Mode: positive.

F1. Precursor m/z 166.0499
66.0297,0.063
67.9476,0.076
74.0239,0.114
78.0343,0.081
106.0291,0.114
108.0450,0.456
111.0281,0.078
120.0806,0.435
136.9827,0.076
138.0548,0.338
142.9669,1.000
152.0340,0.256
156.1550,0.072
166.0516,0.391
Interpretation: Best ion formula, uncertain: C8H8NO3+. This spectrum alone may not be enough to confirm it. Observed at 6.4 min.

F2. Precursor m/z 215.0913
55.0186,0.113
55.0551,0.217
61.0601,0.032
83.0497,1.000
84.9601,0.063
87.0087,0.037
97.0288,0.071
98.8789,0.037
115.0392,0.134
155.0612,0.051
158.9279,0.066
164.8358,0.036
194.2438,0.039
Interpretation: Best ion formula, uncertain: C10H15O5+. (p = 0.74). Observed at 6.4 min.
Peaks: 55.0186 C3H3O+; 55.0551 C4H7+; 83.0497 C5H7O+; 97.0288 C5H5O2+; 115.0392 C5H7O3+

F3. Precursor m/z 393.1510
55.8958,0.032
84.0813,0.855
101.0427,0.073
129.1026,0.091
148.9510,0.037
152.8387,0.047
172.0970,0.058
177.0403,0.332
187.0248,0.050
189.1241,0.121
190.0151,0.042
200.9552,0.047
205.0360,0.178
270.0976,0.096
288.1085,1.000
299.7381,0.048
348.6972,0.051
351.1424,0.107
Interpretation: C16H29N2O5S2+; most likely C16H28N2O5S2 as [M+H]+. No structure assigned. (p = 0.98). Observed at 6.4 min.
Peaks: 84.0813 C5H10N+; 101.0427 C5H9S+; 129.1026 C6H13N2O+; 172.0970 C8H14NO3+; 177.0403 C7H13OS2+; 187.0248 C8H11OS2+; 189.1241 C8H17N2O3+; 205.0360 C8H13O2S2+; 351.1424 C14H27N2O4S2+ (C2H2O lost)

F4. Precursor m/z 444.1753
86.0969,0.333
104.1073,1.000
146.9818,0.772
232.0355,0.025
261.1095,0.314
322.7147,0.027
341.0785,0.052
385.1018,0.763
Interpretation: Low-mass fragments fit 104.1073 C5H14NO+, 86.0969 C5H12N+. Often a marker: 104.1073 (choline), 86.0969 (leucine or isoleucine immonium); isomers are possible. Observed at 6.6 min.

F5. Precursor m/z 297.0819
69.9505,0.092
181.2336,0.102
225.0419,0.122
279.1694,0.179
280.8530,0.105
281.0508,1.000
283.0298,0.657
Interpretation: [M+Na]+ of C12H13F3N2O2; best candidate, uncertain: Fluzinamide, CNC(=O)N1CC(Oc2cccc(C(F)(F)F)c2)C1. Observed at 6.7 min.

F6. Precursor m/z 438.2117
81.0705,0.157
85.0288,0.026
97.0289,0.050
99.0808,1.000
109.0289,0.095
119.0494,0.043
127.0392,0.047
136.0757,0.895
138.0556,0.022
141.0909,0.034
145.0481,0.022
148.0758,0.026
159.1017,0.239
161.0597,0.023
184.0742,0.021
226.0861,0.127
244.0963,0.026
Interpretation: Best ion formula, uncertain: C22H32NO8+. (p = 0.80). Observed at 6.5 min.
Peaks: 81.0705 C6H9+; 97.0289 C5H5O2+; 99.0808 C6H11O+; 109.0289 C6H5O2+; 119.0494 C8H7O+; 127.0392 C6H7O3+; 136.0757 C8H10NO+; 159.1017 C8H15O3+; 226.0861 C14H12NO2+

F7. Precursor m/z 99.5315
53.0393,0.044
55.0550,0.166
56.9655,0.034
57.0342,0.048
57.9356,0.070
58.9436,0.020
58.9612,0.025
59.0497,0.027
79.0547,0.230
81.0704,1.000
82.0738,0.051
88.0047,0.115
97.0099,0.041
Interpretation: Unassigned. Observed at 6.3 min.

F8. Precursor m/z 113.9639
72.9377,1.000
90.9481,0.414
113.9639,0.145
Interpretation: Reads as iron adduct ion (FeC2H4NO+). (p = 0.96). Observed at 6.6 min.

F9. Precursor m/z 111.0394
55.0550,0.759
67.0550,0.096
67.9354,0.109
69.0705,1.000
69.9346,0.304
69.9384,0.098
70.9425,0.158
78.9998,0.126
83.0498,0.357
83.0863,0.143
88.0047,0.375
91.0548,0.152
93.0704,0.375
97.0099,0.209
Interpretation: Not annotated. Observed at 6.5 min.

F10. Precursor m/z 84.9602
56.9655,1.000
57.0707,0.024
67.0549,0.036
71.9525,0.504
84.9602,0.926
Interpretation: Likely inorganic or metal-containing ion. (p = 0.80). Observed at 6.6 min.

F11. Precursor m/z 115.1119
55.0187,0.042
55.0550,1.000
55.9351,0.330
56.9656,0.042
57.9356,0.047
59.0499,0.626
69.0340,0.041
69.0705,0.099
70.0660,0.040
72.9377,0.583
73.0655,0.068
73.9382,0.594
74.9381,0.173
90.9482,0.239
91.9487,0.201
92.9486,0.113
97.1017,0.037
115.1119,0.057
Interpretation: C7H15O+; most likely C7H14O as [M+H]+. No structure assigned. Much of the strong signal is not assigned to this ion. Observed at 6.6 min.

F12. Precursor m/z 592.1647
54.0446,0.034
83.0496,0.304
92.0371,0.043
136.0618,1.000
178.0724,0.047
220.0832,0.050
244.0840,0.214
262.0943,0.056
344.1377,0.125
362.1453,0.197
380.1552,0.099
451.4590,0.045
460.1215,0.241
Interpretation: Low-mass fragments fit 136.0618 C5H6N5+, 83.0496 C5H7O+. Often a marker: 136.0618 (protonated adenine); isomers are possible. Formula candidates: C21H31N5O13P+, score 0.28. Observed at 6.4 min.

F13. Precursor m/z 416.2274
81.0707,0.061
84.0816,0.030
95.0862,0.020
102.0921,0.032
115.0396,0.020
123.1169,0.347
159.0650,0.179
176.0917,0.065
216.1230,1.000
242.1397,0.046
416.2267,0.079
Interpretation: C20H34NO8+; most likely C20H33NO8 as [M+H]+. No structure assigned. (p = 0.81). Observed at 6.6 min.
Ranked candidates for C20H33NO8 [M+H]+: 13% COC(=O)CCC(=O)OCCN1C(C)(C)CC(OC(=O)CCC(=O)O)CC1(C)C (in silico); 87% other
Peaks: 81.0707 C6H9+; 123.1169 C9H15+; 159.0650 C7H11O4+; 176.0917 C7H14NO4+; 216.1230 C10H18NO4+; 242.1397 C12H20NO4+; 416.2267 C20H34NO8+ (precursor)

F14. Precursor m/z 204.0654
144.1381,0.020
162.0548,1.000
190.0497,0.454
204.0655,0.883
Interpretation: C11H10NO3+; most likely C11H9NO3 as [M+H]+. No structure assigned. (p = 0.73). Observed at 6.6 min.
Peaks: 162.0548 C9H8NO2+ (C2H2O lost); 190.0497 C10H8NO3+ (CH2 lost); 204.0655 C11H10NO3+ (precursor)

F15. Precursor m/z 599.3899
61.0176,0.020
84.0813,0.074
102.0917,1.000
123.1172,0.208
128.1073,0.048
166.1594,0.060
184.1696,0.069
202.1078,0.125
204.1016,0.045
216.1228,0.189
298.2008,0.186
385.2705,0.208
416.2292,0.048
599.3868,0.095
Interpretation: Low-mass fragments fit 166.1594 C11H20N+, 123.1172 C9H15+, 102.0917 C5H12NO+, 84.0813 C5H10N+. Observed at 6.6 min.

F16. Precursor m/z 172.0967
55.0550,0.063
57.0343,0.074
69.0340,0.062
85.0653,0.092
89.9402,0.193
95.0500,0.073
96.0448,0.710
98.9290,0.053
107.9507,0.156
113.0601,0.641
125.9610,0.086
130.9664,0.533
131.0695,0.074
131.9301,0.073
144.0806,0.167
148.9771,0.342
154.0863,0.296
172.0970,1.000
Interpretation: Best ion formula, uncertain: C8H14NO3+. (p = 0.62). Observed at 6.6 min.
Peaks: 55.0550 C4H7+; 57.0343 C3H5O+; 69.0340 C4H5O+; 85.0653 C5H9O+ (C3H5NO2 lost); 95.0500 C6H7O+ (C2H7NO2 lost); 96.0448 C5H6NO+ (C3H8O2 lost); 113.0601 C6H9O2+ (C2H5NO lost); 154.0863 C8H12NO2+ (H2O lost); 172.0970 C8H14NO3+ (precursor)

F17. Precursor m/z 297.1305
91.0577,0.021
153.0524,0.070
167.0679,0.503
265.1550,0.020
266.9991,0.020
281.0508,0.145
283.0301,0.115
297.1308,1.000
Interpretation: [M+Na]+ of C13H22O6; a weak lead is ascr#7, CC(CCC=CC(=O)O)OC1OC(C)C(O)CC1O or something close to it. (p = 0.61). Observed at 6.6 min.
Ranked candidates for C13H22O6 [M+Na]+: 20% ascr#7, CC(CCC=CC(=O)O)OC1OC(C)C(O)CC1O; 5% oscr#7, CC1OC(OCCCCC=CC(=O)O)C(O)CC1O; 75% other
Peaks: 153.0524 C6H10NaO3+; 167.0679 C7H12NaO3+; 297.1308 C13H22NaO6+ (precursor)

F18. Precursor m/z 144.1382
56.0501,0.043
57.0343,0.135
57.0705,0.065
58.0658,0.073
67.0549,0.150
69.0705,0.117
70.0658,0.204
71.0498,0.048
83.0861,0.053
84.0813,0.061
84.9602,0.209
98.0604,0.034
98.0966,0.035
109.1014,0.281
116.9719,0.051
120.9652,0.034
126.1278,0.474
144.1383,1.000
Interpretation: C8H18NO+; most likely C8H17NO as [M+H]+. No structure assigned. (p = 0.82). Observed at 6.3 min.
Peaks: 56.0501 C3H6N+ (C5H12O lost); 57.0343 C3H5O+ (C5H13N lost); 57.0705 C4H9+ (C4H9NO lost); 58.0658 C3H8N+ (C5H10O lost); 67.0549 C5H7+ (C3H11NO lost); 69.0705 C5H9+ (C3H9NO lost); 70.0658 C4H8N+ (C4H10O lost); 71.0498 C4H7O+ (C4H11N lost); 83.0861 C6H11+ (C2H7NO lost); 84.0813 C5H10N+ (C3H8O lost); 98.0966 C6H12N+ (C2H6O lost); 109.1014 C8H13+ (H2O + NH3 lost); 126.1278 C8H16N+ (H2O lost); 144.1383 C8H18NO+ (precursor)

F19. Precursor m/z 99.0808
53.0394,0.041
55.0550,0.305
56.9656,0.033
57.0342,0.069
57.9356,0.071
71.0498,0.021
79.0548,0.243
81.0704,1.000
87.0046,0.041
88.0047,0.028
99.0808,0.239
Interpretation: C6H11O+; most likely C6H10O as [M+H]+. No structure assigned. (p = 0.79). Observed at 6.4 min.
Ranked candidates for C6H10O [M+H]+: 10% Cyclohexanone, O=C1CCCCC1; 90% other
Peaks: 53.0394 C4H5+ (C2H6O lost); 55.0550 C4H7+ (C2H4O lost); 57.0342 C3H5O+ (C3H6 lost); 81.0704 C6H9+ (H2O lost); 99.0808 C6H11O+ (precursor)

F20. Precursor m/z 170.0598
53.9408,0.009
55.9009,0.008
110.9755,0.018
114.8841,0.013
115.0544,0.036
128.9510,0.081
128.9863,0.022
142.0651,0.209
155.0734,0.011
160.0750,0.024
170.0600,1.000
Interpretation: [M+H-H2O]+ of C11H9NO2; best candidate, uncertain: Indoleacrylic acid, O=C(O)C=Cc1c[nH]c2ccccc12. (p = 0.60). Observed at 6.5 min.
Ranked candidates for C11H9NO2 [M+H-H2O]+: 60% Indoleacrylic acid, O=C(O)C=Cc1c[nH]c2ccccc12; 11% 3-amino-2-naphthoic acid, Nc1cc2ccccc2cc1C(=O)O; 29% other
Peaks: 115.0544 C9H7+ (C2HNO lost); 142.0651 C10H8N+ (CO lost); 170.0600 C11H8NO+ (precursor)

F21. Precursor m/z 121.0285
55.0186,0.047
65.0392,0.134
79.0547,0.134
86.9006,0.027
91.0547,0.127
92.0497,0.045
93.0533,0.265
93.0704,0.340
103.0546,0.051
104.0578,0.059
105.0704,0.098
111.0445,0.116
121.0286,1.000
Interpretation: The ion is C7H5O2+. Observed at 6.3 min.

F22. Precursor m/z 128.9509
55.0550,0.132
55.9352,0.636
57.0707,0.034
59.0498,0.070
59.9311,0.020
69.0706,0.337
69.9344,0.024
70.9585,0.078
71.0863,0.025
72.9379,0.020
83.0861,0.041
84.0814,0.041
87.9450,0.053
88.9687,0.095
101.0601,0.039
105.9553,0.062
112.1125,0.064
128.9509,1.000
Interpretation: Unknown. Observed at 6.4 min.

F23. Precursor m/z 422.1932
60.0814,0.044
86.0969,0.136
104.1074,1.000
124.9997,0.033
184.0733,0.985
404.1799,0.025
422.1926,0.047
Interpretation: Formula candidates: C18H33NO8P+, score 0.71; C23H29NNaO5+, score 0.25. If right, neutral C18H32NO8P, [M+H]+. Assuming C18H33NO8P+: fragment formulas: 184.0733 C5H15NO4P+, 104.1074 C5H14NO+, 86.0969 C5H12N+, 60.0814 C3H10N+. Observed at 6.6 min.

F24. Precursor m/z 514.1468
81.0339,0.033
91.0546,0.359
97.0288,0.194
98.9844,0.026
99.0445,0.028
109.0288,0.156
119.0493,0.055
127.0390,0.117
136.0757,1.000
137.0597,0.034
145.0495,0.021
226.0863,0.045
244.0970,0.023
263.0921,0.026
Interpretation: Low-mass fragments fit 136.0757 C8H10NO+, 127.0390 C6H7O3+, 109.0288 C6H5O2+, 97.0288 C5H5O2+, 91.0546 C7H7+. Often a marker: 136.0757 (tyrosine immonium), 91.0546 (benzyl or tropylium); isomers are possible. Formula candidates: C27H25NNaO8+, score 0.22. Observed at 6.3 min.

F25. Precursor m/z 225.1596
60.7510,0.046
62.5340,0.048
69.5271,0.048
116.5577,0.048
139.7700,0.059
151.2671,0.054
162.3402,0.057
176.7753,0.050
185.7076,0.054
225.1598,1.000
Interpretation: Best ion formula, uncertain: C12H21N2O2+. Another ion of the same compound would help confirm this. Observed at 6.4 min.

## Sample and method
Species: Caenorhabditis elegans
MS platform: Q Exactive HF
Preparation in this study: Methanol extraction of lyophilized worm pellets or spent medium; Vanquish UHPLC, Hypersil GOLD C18, water-acetonitrile with 0.1% formic acid; Q Exactive HF, positive mode, MS2 acquisition.
This injection: method: MS2 acquisition: top5; material: worm body (endo-metabolome); genotype: wild type (N2)
Title: Modular metabolite assembly in C. elegans depends on carboxylesterases and formation of lysosome-related organelles
